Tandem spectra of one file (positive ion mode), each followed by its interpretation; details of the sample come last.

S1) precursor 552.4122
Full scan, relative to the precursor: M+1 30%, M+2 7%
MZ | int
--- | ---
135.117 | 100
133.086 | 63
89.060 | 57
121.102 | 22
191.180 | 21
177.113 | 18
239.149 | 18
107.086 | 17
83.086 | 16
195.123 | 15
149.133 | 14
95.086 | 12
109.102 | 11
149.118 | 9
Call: Ion formula probably C28H58NO9+. Retention 0.7 min. Collision energy 27.5.

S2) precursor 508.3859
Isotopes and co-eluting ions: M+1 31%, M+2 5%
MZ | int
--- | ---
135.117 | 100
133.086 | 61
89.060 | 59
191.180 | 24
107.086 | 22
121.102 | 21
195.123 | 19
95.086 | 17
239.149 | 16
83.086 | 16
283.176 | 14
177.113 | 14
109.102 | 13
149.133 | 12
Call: Main product ions: 191.180 C14H23+, 135.117 C10H15+, 133.086 C6H13O3+, 89.060 C4H9O2+. Ion C26H54NO8+, likely [M+NH4]+ of C26H50O8; structure open. Retention 0.7 min. Collision energy 27.5.

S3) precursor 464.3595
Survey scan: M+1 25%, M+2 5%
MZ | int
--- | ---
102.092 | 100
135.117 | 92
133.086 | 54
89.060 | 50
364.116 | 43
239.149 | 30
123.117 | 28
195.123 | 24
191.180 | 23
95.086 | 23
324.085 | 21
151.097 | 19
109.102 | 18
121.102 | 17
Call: Ion formula probably C24H50NO7+. This spectrum alone may not be enough to confirm it. Retention 0.7 min. Collision energy 27.5.

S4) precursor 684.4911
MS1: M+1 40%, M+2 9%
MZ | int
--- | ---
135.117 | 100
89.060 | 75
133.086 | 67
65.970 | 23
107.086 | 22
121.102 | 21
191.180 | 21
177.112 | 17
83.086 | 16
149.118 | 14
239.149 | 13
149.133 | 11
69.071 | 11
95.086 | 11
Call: Fragments: 191.180 C14H23+, 135.117 C10H15+, 133.086 C6H13O3+, 121.102 C9H13+, 107.086 C8H11+, 89.060 C4H9O2+. Ion formula probably C34H70NO12+. Retention 0.7 min. Collision energy 27.5.
Possible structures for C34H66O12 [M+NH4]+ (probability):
  CC(C)CC(C)(C#CC(C)(CC(C)C)OCCOCCOCCOCCOCCO)OCCOCCOCCOCCOCCO (0.35)
  other (0.65)

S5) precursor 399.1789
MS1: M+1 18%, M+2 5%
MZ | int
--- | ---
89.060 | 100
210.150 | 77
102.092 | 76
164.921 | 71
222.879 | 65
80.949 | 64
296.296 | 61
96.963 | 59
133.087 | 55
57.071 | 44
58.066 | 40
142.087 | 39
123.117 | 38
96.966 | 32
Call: Ion formula C18H32KO7+; adduct and structure open. This ion alone may not settle the call. Some main peaks are unassigned, so the spectrum may be mixed. Retention 0.8 min. Collision energy 27.5.

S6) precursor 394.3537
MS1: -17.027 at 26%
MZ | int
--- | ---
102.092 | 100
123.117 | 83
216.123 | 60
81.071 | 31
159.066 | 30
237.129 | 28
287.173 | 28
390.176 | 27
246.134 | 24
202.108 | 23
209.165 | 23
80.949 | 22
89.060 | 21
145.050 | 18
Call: Ion formula C21H48NO5+; adduct and structure open. This scan alone may not settle the call. Retention 0.8 min. Collision energy 27.5.

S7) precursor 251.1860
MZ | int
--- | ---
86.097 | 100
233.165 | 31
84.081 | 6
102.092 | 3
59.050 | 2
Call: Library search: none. No formula scored well. Low-mass fragments fit 86.097 C5H12N+, 84.081 C5H10N+. The spectrum may be mixed. Retention 0.8 min. Collision energy 27.5.

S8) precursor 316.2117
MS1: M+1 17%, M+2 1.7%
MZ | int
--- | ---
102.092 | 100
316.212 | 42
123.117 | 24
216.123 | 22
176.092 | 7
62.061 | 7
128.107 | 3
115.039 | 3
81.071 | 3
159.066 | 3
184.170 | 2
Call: Tentatively COC(=O)CCC(=O)OCCN1C(C)(C)CC(O)CC1(C)C (C16H29NO5, [M+H]+). Retention 0.8 min. Collision energy 27.5.
Possible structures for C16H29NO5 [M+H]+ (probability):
  COC(=O)CCC(=O)OCCN1C(C)(C)CC(O)CC1(C)C (0.61)
  C=C(CC(=O)OC)OOCCN1C(C)(C)CC(O)CC1(C)C (0.07)
  COC(=O)CCC(=O)OCCN1C(C)(C)CCC(O)C1(C)C (0.05)
  other (0.27)

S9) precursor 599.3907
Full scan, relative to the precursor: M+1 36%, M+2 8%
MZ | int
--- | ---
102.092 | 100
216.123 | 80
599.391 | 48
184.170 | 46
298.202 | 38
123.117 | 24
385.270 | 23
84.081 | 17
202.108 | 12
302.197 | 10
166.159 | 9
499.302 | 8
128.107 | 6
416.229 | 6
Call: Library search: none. Formula candidates: C31H55N2O9+, score 0.38. Low-mass fragments fit 166.159 C11H20N+, 128.107 C7H14NO+, 123.117 C9H15+, 102.092 C5H12NO+, 84.081 C5H10N+. Retention 0.8 min. Collision energy 27.5.

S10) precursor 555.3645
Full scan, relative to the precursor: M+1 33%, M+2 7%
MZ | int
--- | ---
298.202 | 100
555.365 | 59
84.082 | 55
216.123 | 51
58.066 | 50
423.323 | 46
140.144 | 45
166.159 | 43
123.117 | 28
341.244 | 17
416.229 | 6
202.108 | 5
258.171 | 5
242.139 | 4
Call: Ion C29H51N2O8+, likely [M+H]+ of C29H50N2O8; structure open. Retention 0.8 min. Collision energy 27.5.

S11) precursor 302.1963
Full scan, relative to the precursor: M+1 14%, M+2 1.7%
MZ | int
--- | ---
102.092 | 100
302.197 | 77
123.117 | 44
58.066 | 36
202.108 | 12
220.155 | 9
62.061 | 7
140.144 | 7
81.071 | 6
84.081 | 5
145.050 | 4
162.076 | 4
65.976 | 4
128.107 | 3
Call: Tentatively CC1(C)CC(OC(=O)CCC(=O)O)CC(C)(C)N1CCO or a related isomer (C15H27NO5, [M+H]+). Retention 0.8 min. Collision energy 27.5.
Possible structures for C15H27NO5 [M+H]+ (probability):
  CC1(C)CC(O)CC(C)(C)N1CCOC(=O)CCC(=O)O (0.30)
  CC1(C)CC(OC(=O)CCC(=O)O)CC(C)(C)N1CCO (0.30)
  other (0.40)

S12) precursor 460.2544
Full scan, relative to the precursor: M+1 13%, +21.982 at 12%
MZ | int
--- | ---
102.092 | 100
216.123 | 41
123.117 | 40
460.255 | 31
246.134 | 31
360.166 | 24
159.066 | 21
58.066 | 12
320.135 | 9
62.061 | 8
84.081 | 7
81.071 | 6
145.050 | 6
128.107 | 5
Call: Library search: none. Formula candidates: C22H38NO9+, score 0.49. Low-mass fragments fit 159.066 C7H11O4+, 145.050 C6H9O4+, 123.117 C9H15+, 102.092 C5H12NO+, 84.081 C5H10N+, 81.071 C6H9+. Retention 0.8 min. Collision energy 27.5.

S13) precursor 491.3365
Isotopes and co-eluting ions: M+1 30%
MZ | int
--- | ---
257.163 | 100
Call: Ion formula probably C28H44N4NaO2+. Retention 0.8 min. Collision energy 27.5.

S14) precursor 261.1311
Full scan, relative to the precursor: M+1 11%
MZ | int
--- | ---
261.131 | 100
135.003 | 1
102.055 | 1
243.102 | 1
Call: Ion formula probably C10H22NaO6+. This scan alone may not settle the call. Retention 0.8 min. Collision energy 27.5.

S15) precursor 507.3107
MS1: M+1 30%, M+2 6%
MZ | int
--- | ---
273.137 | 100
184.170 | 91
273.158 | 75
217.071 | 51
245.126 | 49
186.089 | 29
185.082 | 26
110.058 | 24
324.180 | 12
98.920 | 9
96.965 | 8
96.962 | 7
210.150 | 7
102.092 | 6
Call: Ion formula probably C28H44KN4O2+. This ion alone may not settle the call. Retention 0.8 min. Collision energy 27.5.

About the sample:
Species: Homo sapiens
Instrument: Thermo Q Exactive Orbitrap
Study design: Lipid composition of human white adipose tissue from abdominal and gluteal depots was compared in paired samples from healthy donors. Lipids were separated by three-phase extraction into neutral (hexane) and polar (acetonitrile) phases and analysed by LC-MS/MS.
Clinical group: healthy
Extract: acetonitrile phase (polar lipids)
Material: adipose tissue
Run details: extraction phase: ACN; chromatography: Reversed phase; Thermo Accucore C18 (150 x 2.1mm,2.6um)
Title: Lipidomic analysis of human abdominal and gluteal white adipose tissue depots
